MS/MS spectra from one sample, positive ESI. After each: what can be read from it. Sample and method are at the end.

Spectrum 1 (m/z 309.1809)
57.0704 (9, C4H9+), 69.0693 (5, C5H9+), 74.0970 (100, C4H12N+), 90.9679 (6), 129.0835 (7), 222.1956 (27), 253.0260 (7), 303.3284 (7)
-> Ion formula probably C16H25N2O4+. Eluted at 118 s.

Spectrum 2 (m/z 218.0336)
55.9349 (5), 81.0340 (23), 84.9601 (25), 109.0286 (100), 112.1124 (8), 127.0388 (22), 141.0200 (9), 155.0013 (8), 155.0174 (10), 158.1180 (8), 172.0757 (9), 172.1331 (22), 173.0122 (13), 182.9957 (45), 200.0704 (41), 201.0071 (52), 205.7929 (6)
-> Precursor loses NH3 to 201.0071, H2O + NH3 to 182.9957, CH3NO to 173.0122. Low-mass fragments fit 127.0388 C6H7O3+, 109.0286 C6H5O2+, 81.0340 C5H5O+. Eluted at 26 s.

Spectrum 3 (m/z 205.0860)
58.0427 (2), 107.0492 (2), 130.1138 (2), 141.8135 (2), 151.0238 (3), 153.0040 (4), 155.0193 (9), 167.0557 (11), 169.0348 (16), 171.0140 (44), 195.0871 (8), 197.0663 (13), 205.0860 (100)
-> Ion formula C12H13O3+; adduct and structure open. Another ion of the same compound would help confirm this. Eluted at 270 s.

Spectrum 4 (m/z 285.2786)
55.0550 (22, C4H7+), 57.0706 (100, C4H9+), 69.0706 (28, C5H9+), 71.0862 (50, C5H11+), 75.0448 (6, C3H7O2+), 81.0705 (9, C6H9+), 83.0495 (5, C5H7O+), 83.0860 (18, C6H11+), 85.1018 (24, C6H13+), 85.1069 (4), 89.0604 (27), 95.0861 (11, C7H11+), 97.1015 (9, C7H13+), 103.0753 (17, C5H11O2+), 109.1011 (6, C8H13+), 117.0916 (6, C6H13O2+), 178.8792 (5), 199.9000 (5), 234.0475 (5)
-> Tentatively stearic acid, CCCCCCCCCCCCCCCCCC(=O)O or a related isomer (C18H36O2, [M+H]+). Likely class: Fatty Acyls. Eluted at 380 s.
Chance of each structure for C18H36O2 [M+H]+: 0.52 stearic acid, CCCCCCCCCCCCCCCCCC(=O)O; 0.06 ethyl hexadecanoate, CCCCCCCCCCCCCCCC(=O)OCC; 0.42 none of these

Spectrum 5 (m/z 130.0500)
56.0501 (3), 84.0449 (100, C4H6NO+ loss of CH2O2), 97.0080 (37), 120.0241 (6), 121.8666 (4), 130.0502 (10, C5H8NO3+ (precursor))
-> Ion C5H8NO3+, likely [M+H]+ of C5H7NO3; structure open. Eluted at 55 s.
Chance of each structure for C5H7NO3 [M+H]+: 0.30 Pyroglutamic acid, O=C1CCC(C(=O)O)N1; 0.70 none of these

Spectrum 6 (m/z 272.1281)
89.9829 (5), 95.0496 (25, C6H7O+), 105.0700 (9, C8H9+), 112.0757 (6, C6H10NO+), 117.0698 (23, C9H9+), 124.0759 (27, C7H10NO+), 133.0644 (19, C9H9O+), 135.0803 (19, C9H11O+), 160.0752 (5, C10H10NO+), 244.0964 (8, C14H14NO3+ loss of C2H4), 244.1299 (5), 254.0821 (6), 254.1167 (30), 272.1274 (100, C16H18NO3+ (precursor))
-> Ion formula C16H18NO3+; adduct and structure open. Eluted at 181 s.

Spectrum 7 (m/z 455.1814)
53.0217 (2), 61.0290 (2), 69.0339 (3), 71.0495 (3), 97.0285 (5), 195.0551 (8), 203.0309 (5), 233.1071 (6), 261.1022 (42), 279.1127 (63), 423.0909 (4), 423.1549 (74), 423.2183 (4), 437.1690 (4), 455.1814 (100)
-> Tentative formulas, best first: C24H27N2O7+ 0.89. The first would be C24H26N2O7 as [M+H]+. Under C24H27N2O7+: main product ions: 423.1549 C23H23N2O6+, 279.1127 C17H15N2O2+, 261.1022 C17H13N2O+, 233.1071 C16H13N2+, 203.0309 C6H7N2O6+, 195.0551 C12H7N2O+, 97.0285 C5H5O2+, 71.0495 C4H7O+. Precursor loses CH4O to 423.1549. Eluted at 137 s.

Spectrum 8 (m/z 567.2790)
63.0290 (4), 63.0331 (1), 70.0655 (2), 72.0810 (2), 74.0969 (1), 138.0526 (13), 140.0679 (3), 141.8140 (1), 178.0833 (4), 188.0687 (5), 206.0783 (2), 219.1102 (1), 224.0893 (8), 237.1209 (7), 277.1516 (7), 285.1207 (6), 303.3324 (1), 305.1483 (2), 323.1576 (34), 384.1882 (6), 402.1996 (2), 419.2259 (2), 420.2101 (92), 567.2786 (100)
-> Ion C28H40N4NaO7+, likely [M+Na]+ of C28H40N4O7; structure open. Eluted at 258 s.

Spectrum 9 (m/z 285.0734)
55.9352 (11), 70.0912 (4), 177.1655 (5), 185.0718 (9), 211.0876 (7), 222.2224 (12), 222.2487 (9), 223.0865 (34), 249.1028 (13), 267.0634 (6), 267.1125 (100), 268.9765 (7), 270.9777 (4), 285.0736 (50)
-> Ion formula C14H14NaO5+; adduct and structure open. Another ion of the same compound would help confirm this. Some main peaks are unassigned, so the spectrum may be mixed. Eluted at 182 s.

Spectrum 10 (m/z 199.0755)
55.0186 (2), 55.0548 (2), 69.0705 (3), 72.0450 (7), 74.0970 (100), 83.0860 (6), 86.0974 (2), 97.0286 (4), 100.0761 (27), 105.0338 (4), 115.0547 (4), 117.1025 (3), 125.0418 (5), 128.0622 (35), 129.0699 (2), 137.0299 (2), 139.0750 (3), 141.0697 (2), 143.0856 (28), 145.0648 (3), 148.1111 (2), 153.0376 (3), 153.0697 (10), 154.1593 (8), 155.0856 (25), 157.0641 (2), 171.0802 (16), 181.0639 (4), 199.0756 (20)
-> Ion formula probably C13H11O2+. Eluted at 180 s.

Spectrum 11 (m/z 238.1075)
86.9714 (2), 97.0648 (3), 115.0172 (2), 120.0808 (16, C8H10N+), 124.0755 (7, C7H10NO+), 125.0599 (8, C7H9O2+), 134.0604 (26, C8H8NO+), 136.0753 (5, C8H10NO+), 146.0595 (3), 152.0706 (100, C8H10NO2+ loss of C4H6O2), 174.0912 (6, C11H12NO+ loss of CH2O2 + H2O), 176.0694 (3), 178.0860 (3), 192.1022 (13, C11H14NO2+ loss of CH2O2), 202.0856 (3), 220.0965 (15, C12H14NO3+ loss of H2O), 238.1070 (4, C12H16NO4+ (precursor))
-> Ion C12H16NO4+, likely [M+H]+ of C12H15NO4; structure open. Eluted at 135 s.

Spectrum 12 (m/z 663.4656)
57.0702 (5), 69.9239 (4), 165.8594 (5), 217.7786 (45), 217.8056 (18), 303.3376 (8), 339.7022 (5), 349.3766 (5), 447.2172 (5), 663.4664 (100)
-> Ion formula C33H68NaO11+; adduct and structure open. Another ion of the same compound would help confirm this. Eluted at 358 s.

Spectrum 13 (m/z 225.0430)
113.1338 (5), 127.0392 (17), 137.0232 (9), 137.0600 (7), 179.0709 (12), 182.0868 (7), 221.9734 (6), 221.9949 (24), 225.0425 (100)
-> Low-mass fragments fit 137.0600 C8H9O2+. Eluted at 92 s.

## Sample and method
The study covers: Botrytis cinerea, Bacillus subtilis
Mass spectrometer: Q Exactive HF
Study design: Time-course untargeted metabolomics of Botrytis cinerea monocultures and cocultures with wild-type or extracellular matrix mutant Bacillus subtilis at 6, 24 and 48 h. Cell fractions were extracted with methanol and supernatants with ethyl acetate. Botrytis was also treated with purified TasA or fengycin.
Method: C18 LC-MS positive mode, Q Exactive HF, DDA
Study: Botrytis-Bacillus - Interaction
Tags: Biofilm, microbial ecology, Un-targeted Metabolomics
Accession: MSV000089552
